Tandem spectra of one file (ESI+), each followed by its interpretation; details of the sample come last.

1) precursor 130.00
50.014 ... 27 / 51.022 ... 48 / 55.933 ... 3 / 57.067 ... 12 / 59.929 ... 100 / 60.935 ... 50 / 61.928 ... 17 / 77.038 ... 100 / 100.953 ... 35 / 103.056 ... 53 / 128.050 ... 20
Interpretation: Reads as inorganic or metal-containing ion. This scan alone may not settle the call. It comes off at 783 s.

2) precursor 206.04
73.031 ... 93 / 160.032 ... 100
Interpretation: Reads as siloxane background ion. This scan alone may not settle the call. It comes off at 789 s.

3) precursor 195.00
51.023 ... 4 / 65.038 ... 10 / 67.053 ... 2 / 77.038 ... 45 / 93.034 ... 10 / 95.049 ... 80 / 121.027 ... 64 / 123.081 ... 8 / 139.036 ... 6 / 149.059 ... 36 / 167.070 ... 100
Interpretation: Not annotated. It comes off at 793 s.

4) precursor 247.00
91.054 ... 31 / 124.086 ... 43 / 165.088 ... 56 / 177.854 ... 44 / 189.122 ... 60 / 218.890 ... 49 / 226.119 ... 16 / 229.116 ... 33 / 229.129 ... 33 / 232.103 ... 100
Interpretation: Reads as inorganic or metal-containing ion. This scan alone may not settle the call. It comes off at 805 s.

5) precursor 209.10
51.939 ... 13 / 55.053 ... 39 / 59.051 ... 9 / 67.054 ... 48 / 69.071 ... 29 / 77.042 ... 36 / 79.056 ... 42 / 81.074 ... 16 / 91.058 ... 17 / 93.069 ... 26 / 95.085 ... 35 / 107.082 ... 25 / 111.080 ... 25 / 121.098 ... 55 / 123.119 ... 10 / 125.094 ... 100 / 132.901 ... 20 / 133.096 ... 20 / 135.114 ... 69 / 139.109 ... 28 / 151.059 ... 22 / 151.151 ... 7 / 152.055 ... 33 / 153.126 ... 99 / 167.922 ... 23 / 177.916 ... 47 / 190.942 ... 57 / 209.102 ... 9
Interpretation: Reads as inorganic or metal-containing ion. This scan alone may not settle the call. It comes off at 791 s.

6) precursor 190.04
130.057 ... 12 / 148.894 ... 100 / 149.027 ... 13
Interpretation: Reads as inorganic or metal-containing ion. This scan alone may not settle the call. It comes off at 787 s.

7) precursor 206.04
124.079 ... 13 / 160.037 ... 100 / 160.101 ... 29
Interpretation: Reads as inorganic or metal-containing ion. This scan alone may not settle the call. It comes off at 804 s.

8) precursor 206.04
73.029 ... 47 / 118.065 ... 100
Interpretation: Reads as siloxane background ion. This scan alone may not settle the call. It comes off at 787 s.

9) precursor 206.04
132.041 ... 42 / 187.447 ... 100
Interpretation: Reads as inorganic or metal-containing ion. This scan alone may not settle the call. It comes off at 799 s.

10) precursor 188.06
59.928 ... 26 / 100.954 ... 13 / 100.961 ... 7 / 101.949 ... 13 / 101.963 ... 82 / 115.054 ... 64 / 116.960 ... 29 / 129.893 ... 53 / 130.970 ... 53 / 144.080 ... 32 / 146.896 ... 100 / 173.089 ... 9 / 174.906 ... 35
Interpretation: Reads as inorganic or metal-containing ion. This scan alone may not settle the call. It comes off at 787 s.

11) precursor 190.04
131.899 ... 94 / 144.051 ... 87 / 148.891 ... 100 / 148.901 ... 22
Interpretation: Reads as inorganic or metal-containing ion. This scan alone may not settle the call. It comes off at 806 s.

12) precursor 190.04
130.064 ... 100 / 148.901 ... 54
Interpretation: Reads as inorganic or metal-containing ion. This scan alone may not settle the call. It comes off at 780 s.

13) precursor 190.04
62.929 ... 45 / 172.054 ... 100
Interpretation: Reads as inorganic or metal-containing ion. This scan alone may not settle the call. It comes off at 799 s.

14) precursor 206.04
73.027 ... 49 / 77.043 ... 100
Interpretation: Reads as siloxane background ion. This scan alone may not settle the call. It comes off at 780 s.

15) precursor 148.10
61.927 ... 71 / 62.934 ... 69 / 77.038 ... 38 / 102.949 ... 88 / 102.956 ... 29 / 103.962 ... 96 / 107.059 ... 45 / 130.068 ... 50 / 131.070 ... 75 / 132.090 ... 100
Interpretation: Reads as inorganic or metal-containing ion. This scan alone may not settle the call. It comes off at 782 s.

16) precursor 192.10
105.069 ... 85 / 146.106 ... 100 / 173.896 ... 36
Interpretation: Reads as inorganic or metal-containing ion. This scan alone may not settle the call. It comes off at 778 s.

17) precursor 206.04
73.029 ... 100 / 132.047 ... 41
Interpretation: Reads as siloxane background ion. This scan alone may not settle the call. It comes off at 782 s.

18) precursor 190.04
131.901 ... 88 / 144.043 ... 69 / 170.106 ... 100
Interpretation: Reads as inorganic or metal-containing ion. This scan alone may not settle the call. It comes off at 792 s.

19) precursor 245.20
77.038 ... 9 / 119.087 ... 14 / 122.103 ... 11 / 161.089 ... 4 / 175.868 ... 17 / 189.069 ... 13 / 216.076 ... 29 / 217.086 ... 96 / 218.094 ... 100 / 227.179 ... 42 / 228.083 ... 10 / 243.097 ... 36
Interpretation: Reads as inorganic or metal-containing ion. This scan alone may not settle the call. It comes off at 798 s.

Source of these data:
MS platform: ABI Sciex 5600 TripleTOF
Study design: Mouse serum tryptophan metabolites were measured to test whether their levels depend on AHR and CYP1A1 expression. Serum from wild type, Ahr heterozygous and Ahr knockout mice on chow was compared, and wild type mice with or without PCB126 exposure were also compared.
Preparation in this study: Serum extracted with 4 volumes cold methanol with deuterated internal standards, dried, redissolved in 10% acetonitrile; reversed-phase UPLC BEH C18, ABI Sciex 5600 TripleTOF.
Run type: standard
Sample: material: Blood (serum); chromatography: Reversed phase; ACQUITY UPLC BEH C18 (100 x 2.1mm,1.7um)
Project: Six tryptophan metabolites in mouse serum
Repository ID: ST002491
